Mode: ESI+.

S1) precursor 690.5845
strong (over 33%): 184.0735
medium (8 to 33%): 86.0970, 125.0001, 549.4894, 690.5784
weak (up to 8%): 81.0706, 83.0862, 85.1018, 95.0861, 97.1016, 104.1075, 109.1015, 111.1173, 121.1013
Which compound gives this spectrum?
Low-mass fragments fit 104.1075 C5H14NO+, 97.1016 C7H13+, 95.0861 C7H11+, 86.0970 C5H12N+, 83.0862 C6H11+, 81.0706 C6H9+. Formula: undetermined. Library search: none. Elutes at 5.8 min.

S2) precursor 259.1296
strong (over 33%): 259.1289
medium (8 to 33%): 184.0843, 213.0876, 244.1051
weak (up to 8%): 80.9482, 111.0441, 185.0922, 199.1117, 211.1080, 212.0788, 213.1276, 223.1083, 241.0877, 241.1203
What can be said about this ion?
Likely formula C11H18N2O5 ([M+H]+, ion C11H19N2O5+). Confidence 0.97. Elutes at 0.9 min.
Peak formulas, by exact mass: 111.0441: C6H7O2+ (loss of C5H12N2O3) | 184.0843: C8H12N2O3+• | 185.0922: C8H13N2O3+ (loss of C3H6O2) | 211.1080: C10H15N2O3+ (loss of CH4O2) | 213.0876: C9H13N2O4+ (loss of C2H6O) | 223.1083: C11H15N2O3+ (loss of 2 H2O) | 241.1203: C11H17N2O4+ (loss of H2O) | 259.1289: precursor
Chance of each structure for C11H18N2O5 [M+H]+: aplysiapalythine C, CN=C1CC(O)(CO)CC(NCC(=O)O)=C1OC (29%) | COC1=C(NC=C(O)CO)CC(O)(CO)CC1=N (in silico) (6%) | not listed (65%)

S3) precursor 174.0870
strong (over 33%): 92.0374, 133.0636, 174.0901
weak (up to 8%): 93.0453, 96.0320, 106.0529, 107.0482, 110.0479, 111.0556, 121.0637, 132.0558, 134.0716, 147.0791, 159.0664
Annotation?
Low-mass fragments fit 111.0556 C5H7N2O+. Formula: undetermined. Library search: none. Elutes at 7.7 min.

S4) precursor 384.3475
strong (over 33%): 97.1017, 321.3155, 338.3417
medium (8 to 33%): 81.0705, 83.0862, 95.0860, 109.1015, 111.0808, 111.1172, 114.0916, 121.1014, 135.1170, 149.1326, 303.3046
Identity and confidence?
Likely formula C23H45NO3 ([M+H]+, ion C23H46NO3+). Confidence 0.98. Elutes at 6.6 min.
Peak formulas, by exact mass: 81.0705: C6H9+ | 83.0862: C6H11+ | 95.0860: C7H11+ | 97.1017: C7H13+ | 109.1015: C8H13+ | 111.0808: C7H11O+ | 111.1172: C8H15+ | 114.0916: C6H12NO+ | 121.1014: C9H13+ | 135.1170: C10H15+ | 149.1326: C11H17+
Chance of each structure for C23H45NO3 [M+H]+: 23-amino-23-oxotricosanoic acid, NC(=O)CCCCCCCCCCCCCCCCCCCCCC(=O)O (14%) | not listed (86%)

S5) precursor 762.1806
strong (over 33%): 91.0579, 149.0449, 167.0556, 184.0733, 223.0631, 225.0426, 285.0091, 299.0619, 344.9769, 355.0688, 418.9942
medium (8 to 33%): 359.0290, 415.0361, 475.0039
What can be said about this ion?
Reads as siloxane background ion. Confidence 0.95. Elutes at 7.1 min.

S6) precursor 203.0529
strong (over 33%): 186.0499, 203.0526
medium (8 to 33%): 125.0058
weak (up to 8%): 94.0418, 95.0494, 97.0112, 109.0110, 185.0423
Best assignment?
[M+H]+ of C12H10OS; best candidate, uncertain: Diphenylsulfoxide, [O-][S+](c1ccccc1)c1ccccc1. Class: Benzene and substituted derivatives. Confidence 0.66. Elutes at 4.8 min.
Peak formulas, by exact mass: 97.0112: C5H5S+ (loss of C7H6O) | 109.0110: C6H5S+ (loss of C6H6O) | 125.0058: C6H5OS+ (loss of C6H6) | 185.0423: C12H9S+ (loss of H2O) | 186.0499: C12H10S+• | 203.0526: precursor
Chance of each structure for C12H10OS [M+H]+: Diphenylsulfoxide, [O-][S+](c1ccccc1)c1ccccc1 (66%) | not listed (34%)

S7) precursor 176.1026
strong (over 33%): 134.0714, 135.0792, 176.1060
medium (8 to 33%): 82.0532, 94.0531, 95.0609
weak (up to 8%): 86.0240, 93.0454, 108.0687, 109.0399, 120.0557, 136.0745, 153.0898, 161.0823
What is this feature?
Formula: undetermined. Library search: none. Elutes at 6.4 min.

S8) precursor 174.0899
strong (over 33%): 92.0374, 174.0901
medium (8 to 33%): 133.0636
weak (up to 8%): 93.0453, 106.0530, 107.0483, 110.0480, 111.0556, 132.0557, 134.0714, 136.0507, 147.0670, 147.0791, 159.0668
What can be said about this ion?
Mass differences fit HCN to 147.0791. Low-mass fragments fit 134.0714 C7H8N3+, 132.0557 C7H6N3+. Formula: undetermined. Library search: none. Elutes at 7.6 min.

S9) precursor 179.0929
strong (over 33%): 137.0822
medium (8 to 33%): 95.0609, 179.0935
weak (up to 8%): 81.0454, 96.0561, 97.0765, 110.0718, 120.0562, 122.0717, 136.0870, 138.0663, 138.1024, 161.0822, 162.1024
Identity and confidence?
Likely formula C8H10N4O ([M+H]+, ion C8H11N4O+). Confidence 0.82. Elutes at 6.9 min.
Peak formulas, by exact mass: 95.0609: C5H7N2+ (loss of C3H4N2O) | 97.0765: C5H9N2+ (loss of C3H2N2O) | 110.0718: C5H8N3+ (loss of C3H3NO) | 120.0562: C6H6N3+ (loss of C2H5NO) | 136.0870: C7H10N3+ (loss of HNCO) | 137.0822: C6H9N4+ (loss of C2H2O) | 179.0935: precursor
Chance of each structure for C8H10N4O [M+H]+: N-[(Z)-1-pyrazin-2-ylethylideneamino]acetamide, CC(=O)NN=C(C)c1cnccn1 (11%) | not listed (89%)

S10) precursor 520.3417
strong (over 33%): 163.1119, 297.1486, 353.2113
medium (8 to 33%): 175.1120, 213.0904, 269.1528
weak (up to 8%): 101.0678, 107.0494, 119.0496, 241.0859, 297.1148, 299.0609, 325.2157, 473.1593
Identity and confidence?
Likely formula C33H42O4 ([M+NH4]+, ion C33H46NO4+). Elutes at 6.3 min.

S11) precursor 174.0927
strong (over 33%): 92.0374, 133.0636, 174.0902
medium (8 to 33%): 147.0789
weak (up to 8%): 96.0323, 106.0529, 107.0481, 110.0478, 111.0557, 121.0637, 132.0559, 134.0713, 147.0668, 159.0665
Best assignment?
Formula: undetermined. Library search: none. Elutes at 6.9 min.

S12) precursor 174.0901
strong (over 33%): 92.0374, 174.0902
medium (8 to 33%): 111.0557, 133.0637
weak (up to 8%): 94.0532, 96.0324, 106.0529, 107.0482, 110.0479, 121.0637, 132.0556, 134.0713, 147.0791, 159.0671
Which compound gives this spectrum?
Mass differences fit HCN to 147.0791. Formula: undetermined. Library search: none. Elutes at 6.3 min.

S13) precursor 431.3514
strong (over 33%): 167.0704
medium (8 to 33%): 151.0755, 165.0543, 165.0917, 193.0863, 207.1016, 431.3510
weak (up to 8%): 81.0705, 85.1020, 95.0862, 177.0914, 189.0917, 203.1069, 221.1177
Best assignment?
Likely formula C28H46O3 ([M+H]+, ion C28H47O3+). Class: Prenol lipids. Confidence 0.75. Elutes at 6.4 min.
Peak formulas, by exact mass: 81.0705: C6H9+ | 85.1020: C6H13+ | 95.0862: C7H11+ | 151.0755: C9H11O2+ | 165.0917: C10H13O2+ | 167.0704: C9H11O3+ | 177.0914: C11H13O2+ | 189.0917: C12H13O2+ | 193.0863: C11H13O3+ | 203.1069: C13H15O2+ | 207.1016: C12H15O3+ | 221.1177: C13H17O3+ | 431.3510: precursor
Chance of each structure for C28H46O3 [M+H]+: CC(=CCC1=C(O)C(C)=C(C)C(=O)C1=O)CCCC(C)CCCC(C)CCCC(C)C (25%) | CC1=C(C)C2=C(CCC(C)(CCCC(C)CCCC(C)CCCC(C)C)O2)C(=O)C1=O (19%) | 2-hexadecyl-2,7,8-trimethyl-3,4-dihydrochromene-5,6-dione, CCCCCCCCCCCCCCCCC1(C)CCC2=C(O1)C(C)=C(C)C(=O)C2=O (3%) | not listed (53%)

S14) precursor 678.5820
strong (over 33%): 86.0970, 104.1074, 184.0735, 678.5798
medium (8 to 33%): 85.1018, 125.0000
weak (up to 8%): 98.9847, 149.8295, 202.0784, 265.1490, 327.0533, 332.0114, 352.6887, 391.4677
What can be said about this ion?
Low-mass fragments fit 104.1074 C5H14NO+, 86.0970 C5H12N+, 85.1018 C6H13+. Formula: undetermined. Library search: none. Elutes at 5.9 min.

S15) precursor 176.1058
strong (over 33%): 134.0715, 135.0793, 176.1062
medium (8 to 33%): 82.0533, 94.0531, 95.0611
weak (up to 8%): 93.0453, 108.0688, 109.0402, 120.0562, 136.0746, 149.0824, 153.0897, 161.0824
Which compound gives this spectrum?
Low-mass fragments fit 134.0715 C7H8N3+. Formula: undetermined. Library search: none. Elutes at 6.3 min.

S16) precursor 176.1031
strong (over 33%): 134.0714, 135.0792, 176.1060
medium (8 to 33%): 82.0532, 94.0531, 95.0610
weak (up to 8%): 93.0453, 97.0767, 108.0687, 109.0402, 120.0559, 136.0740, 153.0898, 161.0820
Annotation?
Formula: undetermined. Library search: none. Elutes at 7.9 min.

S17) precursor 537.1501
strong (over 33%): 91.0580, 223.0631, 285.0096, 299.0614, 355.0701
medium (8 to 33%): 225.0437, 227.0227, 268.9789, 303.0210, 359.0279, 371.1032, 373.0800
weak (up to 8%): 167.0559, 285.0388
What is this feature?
Reads as siloxane background ion. Confidence 0.95. Elutes at 6.3 min.

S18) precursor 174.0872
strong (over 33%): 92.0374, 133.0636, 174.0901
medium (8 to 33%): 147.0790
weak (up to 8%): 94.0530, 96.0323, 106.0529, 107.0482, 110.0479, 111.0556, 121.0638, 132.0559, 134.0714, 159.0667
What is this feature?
Low-mass fragments fit 111.0556 C5H7N2O+. Formula: undetermined. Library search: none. Elutes at 6.8 min.

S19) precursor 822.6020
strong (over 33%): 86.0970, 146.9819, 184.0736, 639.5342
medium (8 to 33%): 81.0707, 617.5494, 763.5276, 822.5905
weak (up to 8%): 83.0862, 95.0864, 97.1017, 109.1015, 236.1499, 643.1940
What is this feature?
Low-mass fragments fit 95.0864 C7H11+, 86.0970 C5H12N+, 83.0862 C6H11+, 81.0707 C6H9+. Formula: undetermined. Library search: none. Elutes at 5.9 min.

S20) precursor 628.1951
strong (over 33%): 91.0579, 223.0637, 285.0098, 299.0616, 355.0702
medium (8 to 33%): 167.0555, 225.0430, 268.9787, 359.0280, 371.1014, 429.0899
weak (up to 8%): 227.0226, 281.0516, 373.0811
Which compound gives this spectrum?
Reads as siloxane background ion. Confidence 0.95. Elutes at 6.6 min.

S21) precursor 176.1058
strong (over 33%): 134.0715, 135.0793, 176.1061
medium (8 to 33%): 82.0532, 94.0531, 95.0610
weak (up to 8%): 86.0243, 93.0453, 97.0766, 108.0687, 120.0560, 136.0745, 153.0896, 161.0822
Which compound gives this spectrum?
Low-mass fragments fit 134.0715 C7H8N3+. Formula: undetermined. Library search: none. Elutes at 7.2 min.

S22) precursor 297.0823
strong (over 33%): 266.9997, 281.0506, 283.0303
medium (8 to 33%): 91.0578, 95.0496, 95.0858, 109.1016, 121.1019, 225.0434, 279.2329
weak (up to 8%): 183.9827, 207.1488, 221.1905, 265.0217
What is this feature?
Probably not a sample metabolite as such: iron adduct ion, FeC10H25O4S+. Confidence 0.68. Elutes at 6.1 min.

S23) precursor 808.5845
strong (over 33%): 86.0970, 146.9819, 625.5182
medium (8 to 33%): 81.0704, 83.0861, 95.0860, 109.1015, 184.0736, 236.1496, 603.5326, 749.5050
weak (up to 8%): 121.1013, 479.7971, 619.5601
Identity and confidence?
Likely formula C44H84NO8P ([M+Na]+, ion C44H84NNaO8P+). Class: Glycerophospholipids. Confidence 0.71. Elutes at 5.8 min.
Peak formulas, by exact mass: 81.0704: C6H9+ | 83.0861: C6H11+ | 86.0970: C5H12N+ | 95.0860: C7H11+ | 109.1015: C8H13+ | 121.1013: C9H13+ | 146.9819: C2H5NaO4P+ | 236.1496: C10H22NO5+

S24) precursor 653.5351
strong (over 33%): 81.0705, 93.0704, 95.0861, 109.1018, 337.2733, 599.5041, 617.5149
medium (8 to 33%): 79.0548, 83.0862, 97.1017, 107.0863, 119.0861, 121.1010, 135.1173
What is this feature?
Ion formula probably C39H73O7+. Confidence 0.89. Elutes at 7.0 min.
Peak formulas, by exact mass: 79.0548: C6H7+ | 81.0705: C6H9+ | 83.0862: C6H11+ | 93.0704: C7H9+ | 95.0861: C7H11+ | 97.1017: C7H13+ | 107.0863: C8H11+ | 109.1018: C8H13+ | 119.0861: C9H11+ | 121.1010: C9H13+ | 135.1173: C10H15+ | 617.5149: C39H69O5+ (loss of 2 H2O)

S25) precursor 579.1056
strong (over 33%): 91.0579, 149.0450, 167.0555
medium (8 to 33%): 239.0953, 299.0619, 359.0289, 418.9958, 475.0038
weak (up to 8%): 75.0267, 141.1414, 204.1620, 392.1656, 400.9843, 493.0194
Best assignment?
Reads as siloxane background ion. Confidence 0.95. Elutes at 6.4 min.

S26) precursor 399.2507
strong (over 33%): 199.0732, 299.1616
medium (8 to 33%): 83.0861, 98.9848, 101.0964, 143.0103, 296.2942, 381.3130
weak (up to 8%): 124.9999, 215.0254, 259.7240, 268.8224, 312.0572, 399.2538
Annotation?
[M+H]+ of C18H39O7P, probably Tri(butoxyethyl)phosphate, CCCCOCCOP(=O)(OCCOCCCC)OCCOCCCC. Class: Organic phosphoric acids and derivatives. Confidence 0.89. Elutes at 5.9 min.
Peak formulas, by exact mass: 83.0861: C6H11+ | 98.9848: H4O4P+ | 101.0964: C6H13O+ | 124.9999: C2H6O4P+ | 143.0103: C2H8O5P+ | 199.0732: C6H16O5P+ | 399.2538: precursor
Chance of each structure for C18H39O7P [M+H]+: Tri(butoxyethyl)phosphate, CCCCOCCOP(=O)(OCCOCCCC)OCCOCCCC (89%) | not listed (11%)

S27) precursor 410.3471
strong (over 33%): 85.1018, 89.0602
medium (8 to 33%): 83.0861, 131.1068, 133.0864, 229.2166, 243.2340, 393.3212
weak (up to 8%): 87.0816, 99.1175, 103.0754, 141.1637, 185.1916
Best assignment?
Tentatively 2-[2-[2-[2-(2-undecoxyethoxy)ethoxy]ethoxy]ethoxy]ethanol, CCCCCCCCCCCOCCOCCOCCOCCOCCO or a related isomer (C21H44O6, [M+NH4]+). Class: Organooxygen compounds. Confidence 0.51. Elutes at 6.0 min.
Peak formulas, by exact mass: 83.0861: C6H11+ | 85.1018: C6H13+ | 87.0816: C5H11O+ | 99.1175: C7H15+ | 103.0754: C5H11O2+ | 131.1068: C7H15O2+ | 141.1637: C10H21+ | 185.1916: C12H25O+

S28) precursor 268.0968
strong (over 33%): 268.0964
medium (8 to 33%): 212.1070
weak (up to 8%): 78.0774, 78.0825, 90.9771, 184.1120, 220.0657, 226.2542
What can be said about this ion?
Ion formula probably C16H14NO3+. Class: Coumarins and derivatives. Confidence 0.87. Elutes at 5.5 min.
Peak formulas, by exact mass: 184.1120: C13H14N+ (loss of C3O3) | 212.1070: C14H14NO+ (loss of C2O2) | 268.0964: precursor
Chance of each structure for C16H15NO4 [M+H-H2O]+: Coumarin 343, O=C(O)c1cc2cc3c4c(c2oc1=O)CCCN4CCC3 (30%) | not listed (70%)

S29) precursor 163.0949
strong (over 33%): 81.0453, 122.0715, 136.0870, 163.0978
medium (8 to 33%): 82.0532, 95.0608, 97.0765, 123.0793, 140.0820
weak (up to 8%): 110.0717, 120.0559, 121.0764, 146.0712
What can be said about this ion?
Low-mass fragments fit 97.0765 C5H9N2+, 95.0608 C5H7N2+, 81.0453 C4H5N2+. Formula: undetermined. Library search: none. Elutes at 6.8 min.

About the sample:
MS platform: Q Exactive
Run type: blank
Study: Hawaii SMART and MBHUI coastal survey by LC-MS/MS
